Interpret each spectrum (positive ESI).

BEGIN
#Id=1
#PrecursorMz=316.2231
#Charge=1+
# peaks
  Mz = 83.0856 | i = 2 | id = C6H11+
  Mz = 100.1121 | i = 39 | id = C6H14N+
  Mz = 110.0600 | i = 3 | id = C6H8NO+
  Mz = 111.0442 | i = 2 | id = C6H7O2+
  Mz = 117.1385 | i = 3 | id = C6H17N2+
  Mz = 128.0706 | i = 4 | id = C6H10NO2+
  Mz = 164.0706 | i = 2 | id = C9H10NO2+
  Mz = 182.0811 | i = 16
  Mz = 200.0916 | i = 7 | id = C9H14NO4+
  Mz = 209.1652 | i = 16 | id = C12H21N2O+
  Mz = 217.0868 | i = 2
  Mz = 227.1756 | i = 10 | id = C12H23N2O2+ (C3H7NO2 lost)
  Mz = 263.0919 | i = 2
  Mz = 271.1303 | i = 3
  Mz = 280.2014 | i = 2 | id = C15H26N3O2+ (2 H2O lost)
  Mz = 281.1038 | i = 3
  Mz = 298.1300 | i = 2
  Mz = 298.2121 | i = 3 | id = C15H28N3O3+ (H2O lost)
  Mz = 299.1181 | i = 2
  Mz = 316.2233 | i = 100 | id = C15H30N3O4+ precursor
END
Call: Ion formula probably C15H30N3O4+. Retention 117 s.

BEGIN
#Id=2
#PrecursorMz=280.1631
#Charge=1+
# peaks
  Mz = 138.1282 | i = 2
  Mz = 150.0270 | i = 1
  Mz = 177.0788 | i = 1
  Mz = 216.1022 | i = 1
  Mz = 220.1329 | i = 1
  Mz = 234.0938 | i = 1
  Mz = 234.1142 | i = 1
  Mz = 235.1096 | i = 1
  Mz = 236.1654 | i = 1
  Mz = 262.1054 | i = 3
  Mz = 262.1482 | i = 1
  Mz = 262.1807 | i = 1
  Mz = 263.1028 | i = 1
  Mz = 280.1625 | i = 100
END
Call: The ion is C12H23N3NaO3+. This ion alone may not settle the call. Retention 136 s.

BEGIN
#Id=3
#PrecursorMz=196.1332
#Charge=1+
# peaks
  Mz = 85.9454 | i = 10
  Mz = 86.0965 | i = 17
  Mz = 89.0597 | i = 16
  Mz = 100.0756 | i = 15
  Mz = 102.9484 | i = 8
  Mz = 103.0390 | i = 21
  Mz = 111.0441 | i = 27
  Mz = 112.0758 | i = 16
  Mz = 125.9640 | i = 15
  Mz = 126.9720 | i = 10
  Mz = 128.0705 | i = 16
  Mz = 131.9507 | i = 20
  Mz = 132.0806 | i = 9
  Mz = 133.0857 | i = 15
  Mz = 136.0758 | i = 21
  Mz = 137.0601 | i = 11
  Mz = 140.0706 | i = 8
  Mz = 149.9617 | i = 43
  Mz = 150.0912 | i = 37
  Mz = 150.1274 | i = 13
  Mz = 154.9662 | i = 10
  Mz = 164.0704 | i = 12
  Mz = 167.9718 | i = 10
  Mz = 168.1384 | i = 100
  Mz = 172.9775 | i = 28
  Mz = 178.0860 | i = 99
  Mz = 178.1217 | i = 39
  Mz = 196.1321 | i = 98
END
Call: The ion is C11H18NO2+. Possibly formed in the source. Retention 140 s.

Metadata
Source given for the study: environmental samples
Instrument: Q Exactive
Setting: coral reef
Material: reef water dissolved organic matter
Dataset: Moorea2021 Diel PearlJam Recharge
Repository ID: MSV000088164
